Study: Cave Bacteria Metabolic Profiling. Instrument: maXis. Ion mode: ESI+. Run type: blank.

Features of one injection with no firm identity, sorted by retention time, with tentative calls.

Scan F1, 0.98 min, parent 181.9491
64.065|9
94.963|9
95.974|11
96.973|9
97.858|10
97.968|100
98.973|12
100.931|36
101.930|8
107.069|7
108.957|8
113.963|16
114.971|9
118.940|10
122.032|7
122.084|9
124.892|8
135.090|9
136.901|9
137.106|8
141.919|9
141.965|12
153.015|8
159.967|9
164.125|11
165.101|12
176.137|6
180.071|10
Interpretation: Likely inorganic or metal-containing ion. This scan alone may not settle the call.

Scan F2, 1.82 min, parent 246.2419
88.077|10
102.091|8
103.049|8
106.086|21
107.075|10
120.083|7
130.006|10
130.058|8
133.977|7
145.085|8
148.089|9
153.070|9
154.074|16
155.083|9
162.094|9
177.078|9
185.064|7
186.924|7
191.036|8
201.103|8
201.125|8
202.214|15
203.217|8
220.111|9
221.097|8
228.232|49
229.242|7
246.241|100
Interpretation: Tentative composition C14H32NO2+.

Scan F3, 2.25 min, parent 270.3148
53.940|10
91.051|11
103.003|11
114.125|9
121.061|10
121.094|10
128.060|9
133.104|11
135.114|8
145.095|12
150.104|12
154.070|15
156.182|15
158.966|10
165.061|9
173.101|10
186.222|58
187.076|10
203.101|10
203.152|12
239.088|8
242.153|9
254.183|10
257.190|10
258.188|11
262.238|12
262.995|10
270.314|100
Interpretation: Tentative composition C18H40N+.

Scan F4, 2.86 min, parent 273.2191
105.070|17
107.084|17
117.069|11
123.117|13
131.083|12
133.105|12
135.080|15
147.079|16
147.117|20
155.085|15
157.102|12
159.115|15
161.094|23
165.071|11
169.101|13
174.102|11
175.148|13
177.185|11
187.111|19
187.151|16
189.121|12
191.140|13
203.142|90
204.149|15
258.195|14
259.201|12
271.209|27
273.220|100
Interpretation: Tentative composition C19H29O+.
Annotated peaks: 105.070 = C8H9+ | 107.084 = C8H11+ | 117.069 = C9H9+ | 123.117 = C9H15+ | 135.080 = C9H11O+ | 147.079 = C10H11O+ | 147.117 = C11H15+ | 157.102 = C12H13+ | 159.115 = C12H15+ | 175.148 = C13H19+ loss of C6H10O | 187.111 = C13H15O+ loss of C6H14 | 203.142 = C14H19O+ loss of C5H10 | 273.220 = C19H29O+ (precursor)

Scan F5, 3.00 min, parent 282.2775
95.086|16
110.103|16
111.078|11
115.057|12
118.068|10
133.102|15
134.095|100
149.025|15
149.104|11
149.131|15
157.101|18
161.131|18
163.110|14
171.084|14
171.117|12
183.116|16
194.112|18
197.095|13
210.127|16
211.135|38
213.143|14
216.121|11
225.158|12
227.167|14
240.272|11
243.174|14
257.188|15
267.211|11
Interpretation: Tentative composition C18H36NO+. This scan alone may not settle the call. Some main peaks are unassigned, so the spectrum may be mixed.

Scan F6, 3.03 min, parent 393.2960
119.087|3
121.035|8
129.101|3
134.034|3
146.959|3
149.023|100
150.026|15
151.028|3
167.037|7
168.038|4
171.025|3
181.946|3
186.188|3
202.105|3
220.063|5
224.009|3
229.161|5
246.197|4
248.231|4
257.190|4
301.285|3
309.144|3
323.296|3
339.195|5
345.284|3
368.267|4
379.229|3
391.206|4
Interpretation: Tentative composition C22H42NaO4+. This scan alone may not settle the call.

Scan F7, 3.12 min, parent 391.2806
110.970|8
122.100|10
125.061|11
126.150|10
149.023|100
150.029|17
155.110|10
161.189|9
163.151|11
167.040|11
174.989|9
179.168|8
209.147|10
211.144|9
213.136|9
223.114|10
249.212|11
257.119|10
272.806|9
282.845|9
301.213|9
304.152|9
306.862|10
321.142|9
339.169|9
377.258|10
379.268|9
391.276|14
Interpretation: Tentative composition C24H39O4+. This scan alone may not settle the call.
Annotated peaks: 125.061 = C7H9O2+ | 149.023 = C8H5O3+

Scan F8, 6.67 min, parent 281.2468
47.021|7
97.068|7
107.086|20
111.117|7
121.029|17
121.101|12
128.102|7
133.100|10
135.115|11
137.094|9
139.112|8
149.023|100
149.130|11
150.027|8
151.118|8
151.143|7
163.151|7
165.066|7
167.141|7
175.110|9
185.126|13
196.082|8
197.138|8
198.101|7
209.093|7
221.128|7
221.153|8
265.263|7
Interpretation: Tentative composition C18H33O2+. Some main peaks are unassigned, so the spectrum may be mixed.

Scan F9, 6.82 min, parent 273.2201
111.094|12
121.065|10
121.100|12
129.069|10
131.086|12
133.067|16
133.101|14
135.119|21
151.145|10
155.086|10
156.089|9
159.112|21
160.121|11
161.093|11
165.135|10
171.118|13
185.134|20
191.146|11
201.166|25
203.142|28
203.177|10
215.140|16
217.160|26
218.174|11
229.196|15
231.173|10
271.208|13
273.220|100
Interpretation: Tentative composition C19H29O+.

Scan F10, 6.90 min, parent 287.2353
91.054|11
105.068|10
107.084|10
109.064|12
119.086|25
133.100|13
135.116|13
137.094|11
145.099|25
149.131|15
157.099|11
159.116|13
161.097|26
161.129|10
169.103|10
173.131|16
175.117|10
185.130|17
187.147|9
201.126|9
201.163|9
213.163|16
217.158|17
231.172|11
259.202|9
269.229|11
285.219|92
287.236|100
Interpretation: Composition C20H31O+; not identified further.
Annotated peaks: 91.054 = C7H7+ | 107.084 = C8H11+ | 109.064 = C7H9O+ | 119.086 = C9H11+ | 133.100 = C10H13+ | 135.116 = C10H15+ | 137.094 = C9H13O+ | 145.099 = C11H13+ | 149.131 = C11H17+ | 159.116 = C12H15+ | 161.097 = C11H13O+ | 173.131 = C13H17+ | 187.147 = C14H19+ | 201.126 = C14H17O+ loss of C6H14 | 201.163 = C15H21+ loss of C5H10O | 213.163 = C16H21+ loss of C4H10O | 217.158 = C15H21O+ loss of C5H10 | 231.172 = C16H23O+ loss of C4H8 | 269.229 = C20H29+ loss of H2O | 287.236 = C20H31O+ (precursor)

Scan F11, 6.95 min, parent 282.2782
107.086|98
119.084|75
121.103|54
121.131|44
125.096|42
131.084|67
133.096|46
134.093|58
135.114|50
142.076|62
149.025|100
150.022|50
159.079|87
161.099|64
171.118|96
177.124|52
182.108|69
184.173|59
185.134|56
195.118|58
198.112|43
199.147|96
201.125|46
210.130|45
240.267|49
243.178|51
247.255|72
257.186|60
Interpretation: Tentative composition C18H36NO+. This scan alone may not settle the call. Some main peaks are unassigned, so the spectrum may be mixed.

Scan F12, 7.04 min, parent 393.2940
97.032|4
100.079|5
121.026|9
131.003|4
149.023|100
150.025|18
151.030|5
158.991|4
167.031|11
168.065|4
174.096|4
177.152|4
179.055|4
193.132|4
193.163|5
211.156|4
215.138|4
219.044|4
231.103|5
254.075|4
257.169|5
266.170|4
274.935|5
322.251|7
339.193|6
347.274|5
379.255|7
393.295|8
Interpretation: Tentative composition C22H42NaO4+. This scan alone may not settle the call.

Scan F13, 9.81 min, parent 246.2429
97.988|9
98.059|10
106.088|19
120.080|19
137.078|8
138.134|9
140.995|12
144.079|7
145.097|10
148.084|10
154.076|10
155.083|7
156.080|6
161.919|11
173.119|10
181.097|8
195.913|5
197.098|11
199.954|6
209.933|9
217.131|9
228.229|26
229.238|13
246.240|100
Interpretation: Tentative composition C14H32NO2+. This scan alone may not settle the call.

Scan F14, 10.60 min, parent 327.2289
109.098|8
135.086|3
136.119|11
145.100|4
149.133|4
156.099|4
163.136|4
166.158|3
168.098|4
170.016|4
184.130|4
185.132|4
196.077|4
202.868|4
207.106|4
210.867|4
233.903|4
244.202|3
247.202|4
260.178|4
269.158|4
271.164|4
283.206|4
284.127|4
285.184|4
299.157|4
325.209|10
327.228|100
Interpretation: Composition C20H32NaO2+; not identified further. This ion alone may not settle the call.

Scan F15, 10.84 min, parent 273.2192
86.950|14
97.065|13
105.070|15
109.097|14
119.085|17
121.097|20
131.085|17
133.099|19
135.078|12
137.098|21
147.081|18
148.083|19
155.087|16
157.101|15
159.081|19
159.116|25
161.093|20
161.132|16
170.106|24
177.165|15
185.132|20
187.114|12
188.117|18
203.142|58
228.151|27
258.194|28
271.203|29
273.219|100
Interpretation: Composition C19H29O+; not identified further. This scan alone may not settle the call.

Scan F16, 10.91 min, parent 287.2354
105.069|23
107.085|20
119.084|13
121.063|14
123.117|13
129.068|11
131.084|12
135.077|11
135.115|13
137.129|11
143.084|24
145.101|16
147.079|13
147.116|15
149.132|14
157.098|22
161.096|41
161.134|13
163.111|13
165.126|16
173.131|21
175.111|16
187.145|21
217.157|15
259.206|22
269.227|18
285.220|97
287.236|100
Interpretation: Composition C20H31O+; not identified further.
Annotated peaks: 105.069 = C8H9+ | 107.085 = C8H11+ | 119.084 = C9H11+ | 123.117 = C9H15+ | 129.068 = C10H9+ | 131.084 = C10H11+ | 135.115 = C10H15+ | 143.084 = C11H11+ | 145.101 = C11H13+ | 147.079 = C10H11O+ | 147.116 = C11H15+ | 149.132 = C11H17+ | 161.096 = C11H13O+ | 161.134 = C12H17+ | 163.111 = C11H15O+ | 165.126 = C11H17O+ | 173.131 = C13H17+ | 175.111 = C12H15O+ | 217.157 = C15H21O+ loss of C5H10 | 259.206 = C18H27O+ loss of C2H4 | 269.227 = C20H29+ loss of H2O | 287.236 = C20H31O+ (precursor)

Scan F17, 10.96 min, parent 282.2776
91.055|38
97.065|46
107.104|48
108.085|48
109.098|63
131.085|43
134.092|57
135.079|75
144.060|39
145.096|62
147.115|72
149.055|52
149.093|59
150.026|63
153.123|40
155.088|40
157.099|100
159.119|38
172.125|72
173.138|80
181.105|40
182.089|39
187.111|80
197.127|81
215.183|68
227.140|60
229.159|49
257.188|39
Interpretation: Tentative composition C18H36NO+. This scan alone may not settle the call. Some main peaks are unassigned, so the spectrum may be mixed.

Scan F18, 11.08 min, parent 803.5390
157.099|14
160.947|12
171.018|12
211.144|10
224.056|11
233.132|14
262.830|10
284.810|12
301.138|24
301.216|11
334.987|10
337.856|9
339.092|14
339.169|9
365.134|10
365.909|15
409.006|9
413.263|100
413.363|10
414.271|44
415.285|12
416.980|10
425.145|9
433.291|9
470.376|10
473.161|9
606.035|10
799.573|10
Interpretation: Tentative composition C48H76NaO8+. This scan alone may not settle the call.
Annotated peaks: 301.138 = C16H22NaO4+ | 339.169 = C23H24NaO+ | 413.263 = C24H38NaO4+ | 413.363 = C25H49O4+

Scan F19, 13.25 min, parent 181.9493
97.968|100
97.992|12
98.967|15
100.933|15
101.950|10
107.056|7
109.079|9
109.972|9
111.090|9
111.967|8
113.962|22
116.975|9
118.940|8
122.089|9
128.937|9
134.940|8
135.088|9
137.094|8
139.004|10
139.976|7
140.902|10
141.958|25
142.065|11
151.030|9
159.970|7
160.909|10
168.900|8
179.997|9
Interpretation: Likely inorganic or metal-containing ion. This scan alone may not settle the call.
